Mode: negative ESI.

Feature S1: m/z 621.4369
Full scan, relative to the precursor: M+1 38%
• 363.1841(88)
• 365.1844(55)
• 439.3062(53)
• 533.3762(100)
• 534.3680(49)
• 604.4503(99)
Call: Best ion formula, uncertain: C36H61O8-. This scan alone may not settle the call. Much of the strong signal is not assigned to this ion. Observed at 10.9 min.

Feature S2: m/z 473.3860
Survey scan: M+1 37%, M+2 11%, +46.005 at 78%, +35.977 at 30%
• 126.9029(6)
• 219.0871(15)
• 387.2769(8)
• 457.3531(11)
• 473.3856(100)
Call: Best ion formula, uncertain: C27H53O6-. Another ion of the same compound would help confirm this. Estimated probability 0.67. Observed at 10.9 min.
Peak assignments: 219.0871 C9H15O6-; 387.2769 C21H39O6- (loss of C6H14); 457.3531 C26H49O6- (loss of CH4); 473.3856 C27H53O6- precursor

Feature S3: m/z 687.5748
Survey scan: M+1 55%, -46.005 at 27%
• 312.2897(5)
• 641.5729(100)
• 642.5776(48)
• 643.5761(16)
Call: Reads as inorganic or metal-containing ion. Estimated probability 0.80. Observed at 10.9 min.

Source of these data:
Species: Asparagopsis taxiformis
Acquired on: Bruker timsTOF
Preparation in this study: Freeze-dried biomass extracted with DCM:MeOH 2:1, fractionated by VLC (B', D', F', H', I'); Kinetex C18 reversed phase, water/acetonitrile with formic acid gradient, timsTOF Pro 2, negative ESI, DDA.
Sampling year: 2022
Time: Summer
Material: gametophyte thalli
Sample: month: 8; site: Shikmona
Project: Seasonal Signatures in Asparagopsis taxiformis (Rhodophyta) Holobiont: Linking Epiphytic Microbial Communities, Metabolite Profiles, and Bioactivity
